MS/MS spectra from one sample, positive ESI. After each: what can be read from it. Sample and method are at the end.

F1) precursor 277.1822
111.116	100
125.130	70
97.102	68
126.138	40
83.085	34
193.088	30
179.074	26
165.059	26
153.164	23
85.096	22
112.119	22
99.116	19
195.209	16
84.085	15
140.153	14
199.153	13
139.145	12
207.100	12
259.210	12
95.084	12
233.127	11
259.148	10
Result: Likely formula C14H28O3S ([M+H]+, ion C14H29O3S+). This scan alone may not settle the call. Retention 272 s.
Peak formulas, by exact mass: 83.085 C6H11+; 97.102 C7H13+; 99.116 C7H15+; 111.116 C8H15+; 153.164 C11H21+; 165.059 C6H13O3S+; 179.074 C7H15O3S+; 193.088 C8H17O3S+
Structure candidates, most likely first: sodium-tetradecyl-sulfate, CCCCC(CC)CCC(CC(C)C)OS(=O)(=O)O as [M+H-H2O]+, p=0.17; 4,4-bis(2-methylpropyl)cyclohexane-1-sulfonic acid, CC(C)CC1(CC(C)C)CCC(S(=O)(=O)O)CC1 as [M+H]+, p=0.04; something else, p=0.79

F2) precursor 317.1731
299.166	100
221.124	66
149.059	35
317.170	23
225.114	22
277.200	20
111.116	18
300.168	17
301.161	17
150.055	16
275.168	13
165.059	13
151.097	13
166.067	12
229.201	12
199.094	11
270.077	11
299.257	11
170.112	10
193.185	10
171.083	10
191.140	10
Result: Tentative composition C19H25O4+. Some main peaks are unassigned, so the spectrum may be mixed. Retention 272 s.

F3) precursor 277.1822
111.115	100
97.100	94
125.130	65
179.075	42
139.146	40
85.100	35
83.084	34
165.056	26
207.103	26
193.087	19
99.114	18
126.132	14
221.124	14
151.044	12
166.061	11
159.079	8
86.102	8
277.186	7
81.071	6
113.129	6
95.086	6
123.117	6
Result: Tentative composition C14H29O3S+. This scan alone may not settle the call. Retention 275 s.

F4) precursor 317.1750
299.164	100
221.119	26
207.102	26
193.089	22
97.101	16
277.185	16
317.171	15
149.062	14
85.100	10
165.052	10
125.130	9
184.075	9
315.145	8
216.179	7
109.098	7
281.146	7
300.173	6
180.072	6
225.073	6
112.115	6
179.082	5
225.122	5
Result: Likely formula C14H30O4S ([M+Na]+, ion C14H30NaO4S+). This ion alone may not settle the call. Retention 275 s.
Peak formulas, by exact mass: 85.100 C6H13+; 97.101 C7H13+; 149.062 C6H13O2S+; 193.089 C8H17O3S+; 221.119 C10H21O3S+; 299.164 C14H28NaO3S+

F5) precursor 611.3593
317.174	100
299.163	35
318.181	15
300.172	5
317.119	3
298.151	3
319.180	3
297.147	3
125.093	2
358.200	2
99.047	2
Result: Tentative composition C28H60NaO8S2+. Retention 275 s.

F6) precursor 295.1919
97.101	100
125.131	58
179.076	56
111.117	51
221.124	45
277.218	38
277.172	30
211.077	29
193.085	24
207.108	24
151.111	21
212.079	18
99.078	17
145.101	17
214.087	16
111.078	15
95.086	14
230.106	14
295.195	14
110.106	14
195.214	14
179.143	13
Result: Tentative composition C14H31O4S+. This scan alone may not settle the call. Some main peaks are unassigned, so the spectrum may be mixed. Retention 276 s.

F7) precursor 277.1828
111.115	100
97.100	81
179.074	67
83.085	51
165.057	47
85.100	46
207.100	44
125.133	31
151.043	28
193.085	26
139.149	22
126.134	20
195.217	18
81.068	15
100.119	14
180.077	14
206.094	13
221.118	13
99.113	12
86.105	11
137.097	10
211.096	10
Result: Tentative composition C14H29O3S+. Retention 277 s.
Peak formulas, by exact mass: 83.085 C6H11+; 85.100 C6H13+; 97.100 C7H13+; 111.115 C8H15+; 125.133 C9H17+; 137.097 C9H13O+; 151.043 C5H11O3S+; 165.057 C6H13O3S+; 179.074 C7H15O3S+

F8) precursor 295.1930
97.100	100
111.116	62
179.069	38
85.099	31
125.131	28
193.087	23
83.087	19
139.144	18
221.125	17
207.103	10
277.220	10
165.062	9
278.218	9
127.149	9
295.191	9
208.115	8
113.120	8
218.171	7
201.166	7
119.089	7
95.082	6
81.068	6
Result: Likely formula C14H30O4S ([M+H]+, ion C14H31O4S+). Retention 277 s.
Peak formulas, by exact mass: 97.100 C7H13+; 111.116 C8H15+; 119.089 C6H15S+; 125.131 C9H17+; 127.149 C9H19+; 193.087 C8H17O3S+; 201.166 C12H25S+; 207.103 C9H19O3S+; 295.191 precursor
Structure candidates for C14H30O4S [M+H]+, most likely first: sodium-tetradecyl-sulfate, CCCCC(CC)CCC(CC(C)C)OS(=O)(=O)O, p=0.09; 6-hydroxytetradecane-4-sulfonic acid, CCCCCCCCC(O)CC(CCC)S(=O)(=O)O, p=0.04; something else, p=0.87

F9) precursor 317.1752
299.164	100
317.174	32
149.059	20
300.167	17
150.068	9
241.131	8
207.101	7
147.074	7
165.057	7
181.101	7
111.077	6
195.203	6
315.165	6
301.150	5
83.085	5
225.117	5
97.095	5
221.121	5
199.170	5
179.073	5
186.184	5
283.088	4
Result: Ion formula C19H25O4+; adduct and structure open. This scan alone may not settle the call. Retention 277 s.
Peak formulas, by exact mass: 83.085 C6H11+; 149.059 C9H9O2+; 181.101 C14H13+; 207.101 C12H15O3+; 299.164 C19H23O3+; 317.174 precursor

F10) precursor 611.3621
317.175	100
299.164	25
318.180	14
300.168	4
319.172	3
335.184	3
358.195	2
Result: Tentative composition C28H60NaO8S2+. Retention 277 s.

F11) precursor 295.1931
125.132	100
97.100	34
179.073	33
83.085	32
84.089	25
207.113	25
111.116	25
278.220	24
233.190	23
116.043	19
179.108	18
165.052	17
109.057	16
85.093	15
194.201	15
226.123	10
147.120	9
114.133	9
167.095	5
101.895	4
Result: Likely formula C14H30O4S ([M+H]+, ion C14H31O4S+). Retention 278 s.
Peak formulas, by exact mass: 83.085 C6H11+; 97.100 C7H13+; 111.116 C8H15+; 125.132 C9H17+; 147.120 C8H19S+; 179.073 C7H15O3S+
Structure candidates for C14H30O4S [M+H]+, most likely first: sodium-tetradecyl-sulfate, CCCCC(CC)CCC(CC(C)C)OS(=O)(=O)O, p=0.17; 10-hydroxytetradecane-7-sulfonic acid, CCCCCCC(CCC(O)CCCC)S(=O)(=O)O, p=0.07; 10-hydroxytetradecane-6-sulfonic acid, CCCCCC(CCCC(O)CCCC)S(=O)(=O)O, p=0.05; 14-hydroxytetradecane-6-sulfonic acid, CCCCCC(CCCCCCCCO)S(=O)(=O)O, p=0.05; 5-hydroxytetradecane-7-sulfonic acid, CCCCCCCC(CC(O)CCCC)S(=O)(=O)O, p=0.04; something else, p=0.62

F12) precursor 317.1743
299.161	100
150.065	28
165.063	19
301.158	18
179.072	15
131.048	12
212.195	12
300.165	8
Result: Ion formula C19H25O4+; adduct and structure open. This scan alone may not settle the call. Retention 278 s.

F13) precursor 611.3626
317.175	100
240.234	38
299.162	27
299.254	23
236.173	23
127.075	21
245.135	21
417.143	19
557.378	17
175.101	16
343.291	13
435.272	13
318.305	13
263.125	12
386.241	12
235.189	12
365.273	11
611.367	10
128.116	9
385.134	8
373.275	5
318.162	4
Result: Ion formula C29H55O13+; adduct and structure open. This scan alone may not settle the call. Retention 279 s.

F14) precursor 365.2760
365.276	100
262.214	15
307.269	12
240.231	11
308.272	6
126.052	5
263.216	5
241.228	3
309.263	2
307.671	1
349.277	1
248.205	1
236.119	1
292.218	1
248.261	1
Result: Likely Lauramidopropyl betaine, CCCCCCCCCCCC(=O)NCCC[N+](C)(C)CC(=O)[O-] or a close isomer (C19H38N2O3, [M+Na]+). Likely class: Carboxylic acids and derivatives. Retention 281 s.
Peak formulas, by exact mass: 126.052 C4H9NNaO2+; 240.231 C15H30NO+; 241.228 C14H29N2O+; 307.269 C17H36N2NaO+; 365.276 precursor
Structure candidates for C19H38N2O3 [M+Na]+, most likely first: Lauramidopropyl betaine, CCCCCCCCCCCC(=O)NCCC[N+](C)(C)CC(=O)[O-], p=0.89; something else, p=0.11

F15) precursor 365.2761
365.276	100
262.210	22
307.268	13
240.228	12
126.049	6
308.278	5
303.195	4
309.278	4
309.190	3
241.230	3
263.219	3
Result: Tentative composition C19H38N2NaO3+. This scan alone may not settle the call. Retention 283 s.

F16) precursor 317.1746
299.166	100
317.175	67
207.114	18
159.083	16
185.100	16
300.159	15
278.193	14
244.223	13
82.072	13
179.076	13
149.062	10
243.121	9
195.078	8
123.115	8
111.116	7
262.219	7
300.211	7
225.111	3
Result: Tentative composition C19H25O4+. This scan alone may not settle the call. Retention 285 s.

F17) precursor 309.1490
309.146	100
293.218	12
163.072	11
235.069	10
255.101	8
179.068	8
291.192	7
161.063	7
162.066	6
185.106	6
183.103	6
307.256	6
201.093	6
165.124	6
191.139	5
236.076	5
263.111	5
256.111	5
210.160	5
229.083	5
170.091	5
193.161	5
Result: Tentative composition C20H21O3+. This scan alone may not settle the call. Retention 287 s.

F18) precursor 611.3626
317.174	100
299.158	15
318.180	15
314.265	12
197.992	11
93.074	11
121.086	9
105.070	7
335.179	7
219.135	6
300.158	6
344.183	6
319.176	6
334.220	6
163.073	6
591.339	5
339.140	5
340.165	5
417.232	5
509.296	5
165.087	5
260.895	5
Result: Ion formula C29H55O13+; adduct and structure open. This scan alone may not settle the call. Retention 287 s.
Peak formulas, by exact mass: 105.070 C8H9+; 121.086 C5H13O3+; 317.174 C19H25O4+; 319.176 C15H27O7+; 335.179 C26H23+; 417.232 C17H37O11+; 509.296 C24H45O11+

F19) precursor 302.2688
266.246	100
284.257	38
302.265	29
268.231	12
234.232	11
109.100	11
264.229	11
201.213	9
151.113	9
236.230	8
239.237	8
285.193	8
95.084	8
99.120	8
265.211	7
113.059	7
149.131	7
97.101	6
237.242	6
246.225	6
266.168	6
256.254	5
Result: Tentative composition C17H36NO3+. Retention 288 s.
Peak formulas, by exact mass: 95.084 C7H11+; 97.101 C7H13+; 109.100 C8H13+; 113.059 C6H9O2+; 149.131 C11H17+; 151.113 C10H15O+; 239.237 C16H31O+; 266.246 C17H32NO+; 284.257 C17H34NO2+
Structure candidates for C17H35NO3 [M+H]+, most likely first: 2-dodecyl-5-(hydroxymethyl)pyrrolidine-3,4-diol, CCCCCCCCCCCCC1NC(CO)C(O)C1O, p=0.11; 2-(hydroxymethyl)-6-undecylpiperidine-3,4-diol, CCCCCCCCCCCC1CC(O)C(O)C(CO)N1, p=0.06; 2-(1-hydroxytridecyl)pyrrolidine-3,4-diol, CCCCCCCCCCCCC(O)C1NCC(O)C1O, p=0.05; something else, p=0.78

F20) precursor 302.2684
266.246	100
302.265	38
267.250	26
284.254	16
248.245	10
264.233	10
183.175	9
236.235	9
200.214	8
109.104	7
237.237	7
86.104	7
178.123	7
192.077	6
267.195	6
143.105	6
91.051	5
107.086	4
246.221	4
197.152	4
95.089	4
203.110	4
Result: Tentative composition C17H36NO3+. This scan alone may not settle the call. Retention 289 s.
Peak formulas, by exact mass: 107.086 C8H11+; 183.175 C12H23O+; 236.235 C16H30N+; 266.246 C17H32NO+; 302.265 precursor

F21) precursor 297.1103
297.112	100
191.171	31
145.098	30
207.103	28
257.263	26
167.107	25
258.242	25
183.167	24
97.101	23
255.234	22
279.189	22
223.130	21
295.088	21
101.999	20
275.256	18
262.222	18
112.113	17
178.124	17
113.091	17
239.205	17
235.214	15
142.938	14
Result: Tentative composition C18H17O4+. This ion alone may not settle the call. Some main peaks are unassigned, so the spectrum may be mixed. Retention 289 s.

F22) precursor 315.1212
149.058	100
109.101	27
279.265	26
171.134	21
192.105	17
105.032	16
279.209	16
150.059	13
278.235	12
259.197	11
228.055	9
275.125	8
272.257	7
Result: Tentative composition C18H19O5+. Some main peaks are unassigned, so the spectrum may be mixed. Retention 290 s.

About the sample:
Source: Homo sapiens
Mass spectrometer: maXis
Preparation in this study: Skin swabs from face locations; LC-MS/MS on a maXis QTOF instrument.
Time: day 1, 0 hours after first use
Treatment: Colgate facial cleanser
Material: facial skin swab
Project: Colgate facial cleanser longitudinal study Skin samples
Keywords: Facial cleanser, skin, temporal
